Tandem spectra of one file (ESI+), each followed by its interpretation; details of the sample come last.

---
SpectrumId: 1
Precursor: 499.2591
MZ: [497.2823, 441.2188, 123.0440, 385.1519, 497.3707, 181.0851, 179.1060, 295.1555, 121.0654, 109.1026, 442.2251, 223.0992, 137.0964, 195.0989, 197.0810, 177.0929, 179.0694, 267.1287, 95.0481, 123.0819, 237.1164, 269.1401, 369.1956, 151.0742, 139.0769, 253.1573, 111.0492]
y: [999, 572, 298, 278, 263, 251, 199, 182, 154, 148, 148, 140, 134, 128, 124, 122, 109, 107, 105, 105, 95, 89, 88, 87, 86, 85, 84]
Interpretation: Fragments with one fitting formula: 137.0964 C9H13O+, 121.0654 C8H9O+. tR 8.0 min.

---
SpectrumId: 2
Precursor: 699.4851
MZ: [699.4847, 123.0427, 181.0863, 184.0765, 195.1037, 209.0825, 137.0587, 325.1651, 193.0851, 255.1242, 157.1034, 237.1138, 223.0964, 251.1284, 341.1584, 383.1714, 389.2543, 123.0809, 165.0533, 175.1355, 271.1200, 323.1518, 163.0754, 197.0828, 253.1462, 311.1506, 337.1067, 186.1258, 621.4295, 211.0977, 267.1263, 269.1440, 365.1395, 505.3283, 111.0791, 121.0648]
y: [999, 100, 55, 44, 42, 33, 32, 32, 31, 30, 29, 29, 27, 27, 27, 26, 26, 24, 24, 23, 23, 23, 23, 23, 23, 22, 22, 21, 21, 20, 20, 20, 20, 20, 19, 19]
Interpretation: Fragments with one fitting formula: 123.0809 C8H11O+. tR 8.9 min.

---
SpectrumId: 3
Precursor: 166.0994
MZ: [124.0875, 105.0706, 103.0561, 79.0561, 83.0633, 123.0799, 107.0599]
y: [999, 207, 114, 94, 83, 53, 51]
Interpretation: Fragments with one fitting formula: 105.0706 C8H9+. tR 8.9 min.

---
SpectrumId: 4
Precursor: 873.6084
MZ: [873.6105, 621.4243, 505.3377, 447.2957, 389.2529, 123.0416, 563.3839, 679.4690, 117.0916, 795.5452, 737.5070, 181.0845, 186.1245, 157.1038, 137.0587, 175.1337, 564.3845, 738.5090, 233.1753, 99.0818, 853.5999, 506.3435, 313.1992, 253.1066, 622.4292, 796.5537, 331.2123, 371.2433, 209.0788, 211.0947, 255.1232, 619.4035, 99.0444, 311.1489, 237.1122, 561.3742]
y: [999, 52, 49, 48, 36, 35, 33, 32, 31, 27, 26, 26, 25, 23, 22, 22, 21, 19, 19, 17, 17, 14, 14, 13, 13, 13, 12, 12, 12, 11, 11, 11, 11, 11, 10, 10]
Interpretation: Losses from the precursor: HF to 853.5999. Fragments with one fitting formula: 117.0916 C6H13O2+, 99.0444 C5H7O2+. tR 10.0 min.

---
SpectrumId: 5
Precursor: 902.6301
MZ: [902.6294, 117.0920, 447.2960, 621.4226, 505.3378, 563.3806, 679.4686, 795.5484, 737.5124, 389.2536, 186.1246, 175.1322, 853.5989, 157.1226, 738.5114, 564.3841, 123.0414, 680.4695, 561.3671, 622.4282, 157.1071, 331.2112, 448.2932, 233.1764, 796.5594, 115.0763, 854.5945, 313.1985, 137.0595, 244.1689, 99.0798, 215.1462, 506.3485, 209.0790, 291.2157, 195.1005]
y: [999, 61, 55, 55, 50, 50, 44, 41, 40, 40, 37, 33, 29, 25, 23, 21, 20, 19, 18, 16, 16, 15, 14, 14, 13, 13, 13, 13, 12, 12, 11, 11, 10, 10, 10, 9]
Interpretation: Fragments with one fitting formula: 157.1226 C9H17O2+, 117.0920 C6H13O2+, 115.0763 C6H11O2+. tR 10.2 min.

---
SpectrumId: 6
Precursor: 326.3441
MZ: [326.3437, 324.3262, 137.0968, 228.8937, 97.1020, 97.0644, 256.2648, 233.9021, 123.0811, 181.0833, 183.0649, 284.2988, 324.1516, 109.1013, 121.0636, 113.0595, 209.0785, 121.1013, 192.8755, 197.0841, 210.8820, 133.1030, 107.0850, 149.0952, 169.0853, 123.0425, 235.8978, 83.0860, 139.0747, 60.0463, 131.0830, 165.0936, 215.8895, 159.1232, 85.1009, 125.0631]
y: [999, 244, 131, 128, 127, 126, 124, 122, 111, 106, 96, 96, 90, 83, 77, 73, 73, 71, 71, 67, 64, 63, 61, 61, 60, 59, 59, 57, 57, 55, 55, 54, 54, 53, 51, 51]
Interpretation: Fragments with one fitting formula: 123.0811 C8H11O+, 121.1013 C9H13+, 109.1013 C8H13+, 107.0850 C8H11+, 97.1020 C7H13+, 85.1009 C6H13+, 83.0860 C6H11+. tR 10.4 min.

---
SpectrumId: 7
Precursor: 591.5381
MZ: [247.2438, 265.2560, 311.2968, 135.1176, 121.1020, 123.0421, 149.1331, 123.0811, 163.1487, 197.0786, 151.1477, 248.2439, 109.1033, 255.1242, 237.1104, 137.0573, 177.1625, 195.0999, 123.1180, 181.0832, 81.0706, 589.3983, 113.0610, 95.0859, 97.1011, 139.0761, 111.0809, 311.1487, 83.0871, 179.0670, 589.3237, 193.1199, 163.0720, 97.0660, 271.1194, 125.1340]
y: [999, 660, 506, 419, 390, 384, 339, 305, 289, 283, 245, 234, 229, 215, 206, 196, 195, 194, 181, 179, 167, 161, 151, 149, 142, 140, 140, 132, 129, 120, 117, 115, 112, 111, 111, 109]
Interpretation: Fragments with one fitting formula: 163.1487 C12H19+, 151.1477 C11H19+, 149.1331 C11H17+, 135.1176 C10H15+, 123.0811 C8H11O+, 121.1020 C9H13+, 111.0809 C7H11O+, 97.1011 C7H13+, 95.0859 C7H11+, 81.0706 C6H9+. tR 10.5 min.

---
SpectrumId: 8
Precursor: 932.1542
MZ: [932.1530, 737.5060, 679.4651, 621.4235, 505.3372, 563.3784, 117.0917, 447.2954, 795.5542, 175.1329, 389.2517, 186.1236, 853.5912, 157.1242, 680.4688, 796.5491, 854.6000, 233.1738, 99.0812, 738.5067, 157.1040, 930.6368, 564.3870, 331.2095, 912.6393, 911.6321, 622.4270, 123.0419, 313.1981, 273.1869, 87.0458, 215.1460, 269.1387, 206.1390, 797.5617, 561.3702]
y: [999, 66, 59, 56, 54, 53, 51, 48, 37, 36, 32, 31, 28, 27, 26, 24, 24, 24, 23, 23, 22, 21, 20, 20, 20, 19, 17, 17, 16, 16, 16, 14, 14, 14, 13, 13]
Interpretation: Fragments with one fitting formula: 117.0917 C6H13O2+, 99.0812 C6H11O+. tR 10.5 min.

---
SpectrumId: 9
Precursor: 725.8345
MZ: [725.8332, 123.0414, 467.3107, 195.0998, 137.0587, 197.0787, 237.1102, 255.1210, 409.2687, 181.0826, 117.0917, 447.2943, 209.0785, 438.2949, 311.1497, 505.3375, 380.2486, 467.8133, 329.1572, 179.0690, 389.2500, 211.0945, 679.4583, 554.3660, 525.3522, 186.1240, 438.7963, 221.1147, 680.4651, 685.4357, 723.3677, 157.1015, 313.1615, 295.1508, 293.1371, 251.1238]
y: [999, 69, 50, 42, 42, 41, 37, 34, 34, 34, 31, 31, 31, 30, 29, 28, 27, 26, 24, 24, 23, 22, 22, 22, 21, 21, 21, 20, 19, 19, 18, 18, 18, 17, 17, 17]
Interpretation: Fragments with one fitting formula: 157.1015 C12H13+, 117.0917 C6H13O2+. tR 11.7 min.

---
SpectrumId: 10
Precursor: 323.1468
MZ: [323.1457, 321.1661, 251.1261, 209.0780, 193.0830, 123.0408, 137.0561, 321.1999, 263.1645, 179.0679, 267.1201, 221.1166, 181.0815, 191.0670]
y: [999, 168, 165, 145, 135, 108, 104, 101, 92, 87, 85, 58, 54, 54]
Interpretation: Best ion formula, uncertain: C15H24NaO6+. The call may need more than this one scan. tR 12.0 min.
Peak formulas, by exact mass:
323.1457 = C15H24NaO6+ (precursor)
267.1201 = C12H20NaO5+
221.1166 = C13H17O3+
209.0780 = C9H14NaO4+
193.0830 = C9H14NaO3+
191.0670 = C9H12NaO3+
179.0679 = C8H12NaO3+
123.0408 = C5H8NaO2+

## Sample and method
Organism or sample type: Homo sapiens
Mass spectrometer: maXis
Study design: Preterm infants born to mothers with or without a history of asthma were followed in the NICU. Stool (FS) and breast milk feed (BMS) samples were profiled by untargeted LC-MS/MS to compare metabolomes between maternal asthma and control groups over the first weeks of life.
Sample: method: C18 RP-UHPLC, positive mode, Bruker maXis; material: infant stool; clinical group: preterm infant
Title: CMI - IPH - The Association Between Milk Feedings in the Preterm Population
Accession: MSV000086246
